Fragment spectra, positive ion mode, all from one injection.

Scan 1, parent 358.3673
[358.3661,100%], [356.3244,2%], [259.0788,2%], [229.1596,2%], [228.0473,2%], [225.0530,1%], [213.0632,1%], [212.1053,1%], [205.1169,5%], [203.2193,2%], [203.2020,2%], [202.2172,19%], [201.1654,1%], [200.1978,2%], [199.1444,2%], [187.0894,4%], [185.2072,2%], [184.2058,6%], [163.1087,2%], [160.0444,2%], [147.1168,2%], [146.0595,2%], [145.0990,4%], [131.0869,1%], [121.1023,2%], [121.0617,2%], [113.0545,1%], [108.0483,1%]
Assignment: Tentative composition C22H48NO2+. Elutes at 2.4 min.

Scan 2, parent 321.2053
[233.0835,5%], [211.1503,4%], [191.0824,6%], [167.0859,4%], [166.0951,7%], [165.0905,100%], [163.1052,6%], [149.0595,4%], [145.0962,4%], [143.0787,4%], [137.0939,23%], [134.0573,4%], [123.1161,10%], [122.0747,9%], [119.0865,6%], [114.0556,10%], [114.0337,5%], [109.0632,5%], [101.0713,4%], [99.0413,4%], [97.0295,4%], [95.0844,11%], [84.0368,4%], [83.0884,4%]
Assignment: Likely 5'-Carboxy-alpha-chromanol, Cc1c(C)c2c(c(C)c1O)CCC(C)(CCCC(C)C(=O)O)O2 (C19H28O4, [M+H]+). Likely class: Benzopyrans. Elutes at 2.4 min.
Peak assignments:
167.0859 C13H11+ (C6H18O4 lost)
165.0905 C10H13O2+ (C9H16O2 lost)
149.0595 C9H9O2+ (C10H20O2 lost)
123.1161 C9H15+ (C10H14O4 lost)
95.0844 C7H11+
Possible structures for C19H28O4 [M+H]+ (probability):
5'-Carboxy-alpha-chromanol, Cc1c(C)c2c(c(C)c1O)CCC(C)(CCCC(C)C(=O)O)O2 0.78
Cc1c(C)c2c(c(C)c1O)CCC(C)(CCC(=O)OC(C)C)O2 0.07
other 0.15

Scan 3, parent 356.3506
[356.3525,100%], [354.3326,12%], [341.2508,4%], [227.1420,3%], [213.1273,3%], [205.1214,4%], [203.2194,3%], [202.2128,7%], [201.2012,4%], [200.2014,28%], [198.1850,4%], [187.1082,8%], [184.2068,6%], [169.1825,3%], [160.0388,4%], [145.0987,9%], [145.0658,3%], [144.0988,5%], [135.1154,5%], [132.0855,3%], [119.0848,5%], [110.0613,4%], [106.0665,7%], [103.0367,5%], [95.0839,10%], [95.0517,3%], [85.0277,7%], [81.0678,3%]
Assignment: Composition C22H46NO2+; not identified further. This scan alone may not settle the call. Elutes at 2.5 min.

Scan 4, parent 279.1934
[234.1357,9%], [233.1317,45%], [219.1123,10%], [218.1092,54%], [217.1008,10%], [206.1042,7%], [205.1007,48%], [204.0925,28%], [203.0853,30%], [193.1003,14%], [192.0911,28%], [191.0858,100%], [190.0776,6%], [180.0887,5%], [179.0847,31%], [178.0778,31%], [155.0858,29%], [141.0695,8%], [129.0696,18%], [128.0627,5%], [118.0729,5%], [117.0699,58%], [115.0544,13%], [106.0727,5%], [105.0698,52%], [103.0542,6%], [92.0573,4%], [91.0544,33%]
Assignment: Formula: undetermined. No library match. Elutes at 2.5 min.

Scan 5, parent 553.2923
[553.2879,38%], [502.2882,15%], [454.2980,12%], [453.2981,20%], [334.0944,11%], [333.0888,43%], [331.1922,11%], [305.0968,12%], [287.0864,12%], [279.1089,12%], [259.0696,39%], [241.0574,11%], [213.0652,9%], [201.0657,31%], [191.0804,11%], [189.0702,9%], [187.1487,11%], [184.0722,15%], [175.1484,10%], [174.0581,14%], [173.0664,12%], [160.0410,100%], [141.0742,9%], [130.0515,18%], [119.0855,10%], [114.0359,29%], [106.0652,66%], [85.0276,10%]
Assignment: Low-mass fragments fit 119.0855 C9H11+, 106.0652 C7H8N+, 85.0276 C4H5O2+. Formula: undetermined. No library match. Elutes at 2.5 min.

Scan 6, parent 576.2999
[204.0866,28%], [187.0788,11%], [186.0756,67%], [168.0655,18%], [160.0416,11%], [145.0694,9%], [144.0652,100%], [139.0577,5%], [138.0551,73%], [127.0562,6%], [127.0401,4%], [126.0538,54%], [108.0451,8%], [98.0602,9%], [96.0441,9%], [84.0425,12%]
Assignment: Tentative composition C27H46NO12+. Elutes at 2.5 min.
Peak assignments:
204.0866 C8H14NO5+
186.0756 C8H12NO4+
168.0655 C8H10NO3+
144.0652 C6H10NO3+
138.0551 C7H8NO2+
126.0538 C6H8NO2+
108.0451 C6H6NO+
98.0602 C5H8NO+
96.0441 C5H6NO+

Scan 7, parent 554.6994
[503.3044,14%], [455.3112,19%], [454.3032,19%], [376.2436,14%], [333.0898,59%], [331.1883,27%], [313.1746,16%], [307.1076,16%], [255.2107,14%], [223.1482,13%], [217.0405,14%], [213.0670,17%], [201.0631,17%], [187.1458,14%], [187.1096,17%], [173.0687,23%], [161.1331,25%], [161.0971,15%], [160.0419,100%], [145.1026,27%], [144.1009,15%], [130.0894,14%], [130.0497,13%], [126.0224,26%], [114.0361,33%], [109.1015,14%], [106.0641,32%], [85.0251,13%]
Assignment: Low-mass fragments fit 130.0497 C5H8NO3+, 109.1015 C8H13+. Formula: undetermined. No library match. Elutes at 2.5 min.

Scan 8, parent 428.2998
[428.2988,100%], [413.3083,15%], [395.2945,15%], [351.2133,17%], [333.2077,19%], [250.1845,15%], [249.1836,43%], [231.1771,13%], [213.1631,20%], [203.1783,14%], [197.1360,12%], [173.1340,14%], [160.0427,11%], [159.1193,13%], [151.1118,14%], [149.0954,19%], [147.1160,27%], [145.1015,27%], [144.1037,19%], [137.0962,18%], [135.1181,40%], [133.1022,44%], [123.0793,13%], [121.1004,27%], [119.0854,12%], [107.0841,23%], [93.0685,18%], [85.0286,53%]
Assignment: Tentatively the lipid CAR 16:2;O2 (C23H41NO6, [M+H]+). Elutes at 2.5 min.

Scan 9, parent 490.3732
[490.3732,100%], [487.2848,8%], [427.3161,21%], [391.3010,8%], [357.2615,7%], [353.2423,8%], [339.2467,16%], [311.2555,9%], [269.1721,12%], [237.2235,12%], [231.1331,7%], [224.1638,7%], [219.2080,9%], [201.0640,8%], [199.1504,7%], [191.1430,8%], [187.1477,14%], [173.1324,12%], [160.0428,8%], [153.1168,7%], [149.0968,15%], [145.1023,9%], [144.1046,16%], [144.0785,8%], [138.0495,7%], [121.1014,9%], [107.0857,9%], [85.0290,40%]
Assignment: Tentative composition C26H52NO7+. This scan alone may not settle the call. Elutes at 2.6 min.

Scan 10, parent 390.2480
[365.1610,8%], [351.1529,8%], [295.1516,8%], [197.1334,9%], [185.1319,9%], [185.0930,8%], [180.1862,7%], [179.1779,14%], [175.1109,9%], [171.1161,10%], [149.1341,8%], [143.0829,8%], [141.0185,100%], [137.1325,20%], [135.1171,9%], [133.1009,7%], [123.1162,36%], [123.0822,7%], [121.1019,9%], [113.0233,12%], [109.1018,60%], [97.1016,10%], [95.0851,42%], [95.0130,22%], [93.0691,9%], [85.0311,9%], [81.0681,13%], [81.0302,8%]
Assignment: Ion C19H36NO7+, likely [M+NH4]+ of C19H32O7; structure open. Elutes at 2.7 min.
Peak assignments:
185.1319 C14H17+
175.1109 C12H15O+
171.1161 C13H15+
141.0185 C6H5O4+
137.1325 C10H17+
135.1171 C10H15+
133.1009 C10H13+
123.1162 C9H15+
121.1019 C9H13+
113.0233 C5H5O3+
109.1018 C8H13+
97.1016 C7H13+
95.0851 C7H11+
95.0130 C5H3O2+
93.0691 C7H9+

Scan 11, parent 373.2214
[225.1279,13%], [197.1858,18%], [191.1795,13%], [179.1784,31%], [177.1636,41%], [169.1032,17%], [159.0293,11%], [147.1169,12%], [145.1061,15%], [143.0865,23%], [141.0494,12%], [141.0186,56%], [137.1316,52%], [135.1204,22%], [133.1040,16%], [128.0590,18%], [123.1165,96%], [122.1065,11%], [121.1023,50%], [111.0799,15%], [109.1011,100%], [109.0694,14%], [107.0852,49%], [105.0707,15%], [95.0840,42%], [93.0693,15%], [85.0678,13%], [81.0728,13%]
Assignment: Ion C19H33O7+, likely [M+H]+ of C19H32O7; structure open. Elutes at 2.7 min.
Peak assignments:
191.1795 C14H23+ (C5H10O7 lost)
179.1784 C13H23+ (C6H10O7 lost)
177.1636 C13H21+ (C6H12O7 lost)
159.0293 C6H7O5+
147.1169 C11H15+
141.0186 C6H5O4+
137.1316 C10H17+
123.1165 C9H15+
111.0799 C7H11O+
109.1011 C8H13+
107.0852 C8H11+
93.0693 C7H9+

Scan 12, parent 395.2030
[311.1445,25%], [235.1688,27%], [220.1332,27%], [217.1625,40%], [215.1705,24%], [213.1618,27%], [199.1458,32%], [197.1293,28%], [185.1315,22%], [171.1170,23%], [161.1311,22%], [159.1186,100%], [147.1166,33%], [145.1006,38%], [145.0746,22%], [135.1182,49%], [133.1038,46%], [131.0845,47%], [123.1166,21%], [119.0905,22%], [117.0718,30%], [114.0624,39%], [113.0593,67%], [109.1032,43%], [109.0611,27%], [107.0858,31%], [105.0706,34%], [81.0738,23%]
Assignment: Tentative composition C19H32NaO7+. Elutes at 2.7 min.

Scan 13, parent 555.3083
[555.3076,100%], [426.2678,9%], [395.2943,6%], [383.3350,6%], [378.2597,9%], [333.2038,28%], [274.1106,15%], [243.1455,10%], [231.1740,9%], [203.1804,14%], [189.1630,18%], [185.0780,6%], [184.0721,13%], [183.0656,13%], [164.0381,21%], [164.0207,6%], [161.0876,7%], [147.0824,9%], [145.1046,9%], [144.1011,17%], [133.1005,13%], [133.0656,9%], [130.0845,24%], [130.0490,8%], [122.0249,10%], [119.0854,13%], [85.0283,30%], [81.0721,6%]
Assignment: Low-mass fragments fit 133.1005 C10H13+, 130.0490 C5H8NO3+, 119.0854 C9H11+, 85.0283 C4H5O2+. Formula: undetermined. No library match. Elutes at 2.7 min.

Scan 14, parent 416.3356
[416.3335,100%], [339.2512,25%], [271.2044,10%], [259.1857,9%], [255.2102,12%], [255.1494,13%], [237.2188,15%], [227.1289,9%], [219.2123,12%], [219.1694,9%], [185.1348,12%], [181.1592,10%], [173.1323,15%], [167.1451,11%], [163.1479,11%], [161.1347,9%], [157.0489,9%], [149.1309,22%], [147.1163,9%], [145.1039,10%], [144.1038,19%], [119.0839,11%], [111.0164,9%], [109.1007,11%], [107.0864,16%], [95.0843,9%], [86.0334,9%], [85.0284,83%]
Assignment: Low-mass fragments fit 173.1323 C13H17+, 163.1479 C12H19+, 147.1163 C11H15+, 109.1007 C8H13+, 85.0284 C4H5O2+. Candidate ion formulas, none certain: C23H46NO5+ (score 0.22, explains 39%). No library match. Elutes at 2.8 min.

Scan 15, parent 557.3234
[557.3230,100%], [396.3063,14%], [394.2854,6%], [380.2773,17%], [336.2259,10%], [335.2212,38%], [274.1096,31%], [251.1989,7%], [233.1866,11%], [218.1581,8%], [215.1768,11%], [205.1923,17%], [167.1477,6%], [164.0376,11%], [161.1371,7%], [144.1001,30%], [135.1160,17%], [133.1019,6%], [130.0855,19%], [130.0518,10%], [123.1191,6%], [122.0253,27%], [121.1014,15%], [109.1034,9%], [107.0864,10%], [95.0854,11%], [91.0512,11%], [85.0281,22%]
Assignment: Low-mass fragments fit 135.1160 C10H15+, 121.1014 C9H13+, 95.0854 C7H11+, 85.0281 C4H5O2+. Formula: undetermined. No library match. Elutes at 2.9 min.

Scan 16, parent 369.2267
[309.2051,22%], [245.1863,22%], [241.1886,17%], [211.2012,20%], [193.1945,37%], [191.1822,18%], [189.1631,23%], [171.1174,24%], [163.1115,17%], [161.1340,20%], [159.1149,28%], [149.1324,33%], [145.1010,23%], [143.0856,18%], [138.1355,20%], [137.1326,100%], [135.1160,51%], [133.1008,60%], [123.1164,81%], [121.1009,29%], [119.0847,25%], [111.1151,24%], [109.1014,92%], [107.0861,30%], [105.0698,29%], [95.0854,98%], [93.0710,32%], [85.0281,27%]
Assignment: Ion C20H33O6+, likely [M+H]+ of C20H32O6; structure open. This scan alone may not settle the call. Elutes at 2.9 min.
Peak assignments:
309.2051 C18H29O4+ (C2H4O2 lost)
193.1945 C14H25+ (C6H8O6 lost)
189.1631 C14H21+ (C6H12O6 lost)
163.1115 C11H15O+
149.1324 C11H17+
145.1010 C11H13+
143.0856 C11H11+
137.1326 C10H17+
135.1160 C10H15+
133.1008 C10H13+
123.1164 C9H15+
121.1009 C9H13+
119.0847 C9H11+
109.1014 C8H13+
107.0861 C8H11+
105.0698 C8H9+
95.0854 C7H11+
85.0281 C4H5O2+

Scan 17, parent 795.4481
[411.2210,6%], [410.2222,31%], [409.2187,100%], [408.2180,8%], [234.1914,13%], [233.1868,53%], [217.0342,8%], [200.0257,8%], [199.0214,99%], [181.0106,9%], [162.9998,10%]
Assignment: Tentative composition C40H68NaO14+. Elutes at 2.9 min.
Peak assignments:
409.2187 C20H34NaO7+
233.1868 C14H26NaO+
217.0342 C8H9O7+
199.0214 C6H8NaO6+
181.0106 C6H6NaO5+
162.9998 C6H4NaO4+

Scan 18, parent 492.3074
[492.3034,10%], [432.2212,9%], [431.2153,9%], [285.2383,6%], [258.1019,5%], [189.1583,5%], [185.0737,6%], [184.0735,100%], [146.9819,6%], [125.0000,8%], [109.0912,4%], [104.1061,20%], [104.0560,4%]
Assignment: Likely the lipid LPC 16:2 (C24H46NO7P, [M+H]+). Elutes at 3.0 min.
Peak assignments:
492.3034 C24H47NO7P+ precursor
184.0735 C5H15NO4P+
125.0000 C2H6O4P+
104.1061 C5H14NO+

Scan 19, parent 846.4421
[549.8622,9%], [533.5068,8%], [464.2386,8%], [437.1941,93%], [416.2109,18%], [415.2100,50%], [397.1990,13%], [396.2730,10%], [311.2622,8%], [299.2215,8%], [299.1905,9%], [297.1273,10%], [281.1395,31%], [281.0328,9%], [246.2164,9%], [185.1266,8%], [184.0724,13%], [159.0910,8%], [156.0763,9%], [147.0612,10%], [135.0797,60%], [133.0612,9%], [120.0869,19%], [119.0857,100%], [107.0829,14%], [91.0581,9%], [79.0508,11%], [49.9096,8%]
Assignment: Tentative composition C48H64NO12+. Another ion of the same compound would help confirm this. Elutes at 3.1 min.
Peak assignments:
437.1941 C26H29O6+
415.2100 C24H31O6+
397.1990 C24H29O5+
396.2730 C22H38NO5+
299.2215 C17H31O4+
297.1273 C22H17O+
281.1395 C18H19NO2+•
184.0724 C9H12O4+•
135.0797 C9H11O+
119.0857 C9H11+

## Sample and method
Organism: Mus musculus
Acquired on: impact
Genotype: ApoE knockout
Material: feces
Dataset: ApoE-Knockout Mice Hypoxia Antibiotics
Tags: Fecal, Mouse, Hypoxia
Repository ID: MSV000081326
